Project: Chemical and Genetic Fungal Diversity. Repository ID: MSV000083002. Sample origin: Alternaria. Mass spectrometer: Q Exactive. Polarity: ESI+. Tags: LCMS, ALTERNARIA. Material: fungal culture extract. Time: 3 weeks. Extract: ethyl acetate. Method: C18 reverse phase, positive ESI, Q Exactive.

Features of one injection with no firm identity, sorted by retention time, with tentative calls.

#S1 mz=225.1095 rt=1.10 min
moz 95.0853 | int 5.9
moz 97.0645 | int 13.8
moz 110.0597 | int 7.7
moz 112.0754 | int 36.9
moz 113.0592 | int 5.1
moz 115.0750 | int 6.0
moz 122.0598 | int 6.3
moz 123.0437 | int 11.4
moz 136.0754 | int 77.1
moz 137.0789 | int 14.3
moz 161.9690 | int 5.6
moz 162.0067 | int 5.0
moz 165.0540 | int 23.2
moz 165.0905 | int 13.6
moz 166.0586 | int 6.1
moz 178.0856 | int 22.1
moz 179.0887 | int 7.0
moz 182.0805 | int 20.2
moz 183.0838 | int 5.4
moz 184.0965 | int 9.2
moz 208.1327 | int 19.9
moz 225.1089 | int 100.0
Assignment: Best ion formula, uncertain: C10H18NaO4+. This scan alone may not settle the call. Some main peaks are unassigned, so the spectrum may be mixed.

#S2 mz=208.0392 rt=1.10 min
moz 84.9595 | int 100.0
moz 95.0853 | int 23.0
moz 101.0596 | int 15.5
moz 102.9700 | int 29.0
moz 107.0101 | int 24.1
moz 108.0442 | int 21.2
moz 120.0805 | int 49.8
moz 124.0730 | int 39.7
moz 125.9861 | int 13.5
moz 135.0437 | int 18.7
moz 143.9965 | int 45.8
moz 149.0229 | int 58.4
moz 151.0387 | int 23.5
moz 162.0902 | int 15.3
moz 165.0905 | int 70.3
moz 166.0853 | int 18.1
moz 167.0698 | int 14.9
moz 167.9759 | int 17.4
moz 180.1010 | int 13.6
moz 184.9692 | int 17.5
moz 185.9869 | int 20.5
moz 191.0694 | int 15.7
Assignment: Not annotated.

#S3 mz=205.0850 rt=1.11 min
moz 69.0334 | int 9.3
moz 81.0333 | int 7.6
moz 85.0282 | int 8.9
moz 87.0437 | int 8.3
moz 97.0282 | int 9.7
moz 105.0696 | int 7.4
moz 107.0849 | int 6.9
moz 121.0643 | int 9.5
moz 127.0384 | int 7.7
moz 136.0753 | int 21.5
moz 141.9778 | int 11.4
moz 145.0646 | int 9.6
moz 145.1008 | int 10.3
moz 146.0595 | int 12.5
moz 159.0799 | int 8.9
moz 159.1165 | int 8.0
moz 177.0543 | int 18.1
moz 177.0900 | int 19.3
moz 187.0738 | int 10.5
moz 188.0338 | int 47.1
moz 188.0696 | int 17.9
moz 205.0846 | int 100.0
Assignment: Ion formula C12H13O3+; adduct and structure open. This scan alone may not settle the call. Confidence 0.96.
Peak formulas, by exact mass: 69.0334 C4H5O+; 81.0333 C5H5O+; 85.0282 C4H5O2+; 87.0437 C4H7O2+; 97.0282 C5H5O2+; 105.0696 C8H9+; 107.0849 C8H11+ (loss of C4H2O3); 121.0643 C8H9O+ (loss of C4H4O2); 127.0384 C6H7O3+ (loss of C6H6); 145.0646 C10H9O+ (loss of C2H4O2); 159.0799 C11H11O+ (loss of CH2O2); 177.0543 C10H9O3+ (loss of C2H4); 177.0900 C11H13O2+ (loss of CO); 205.0846 precursor
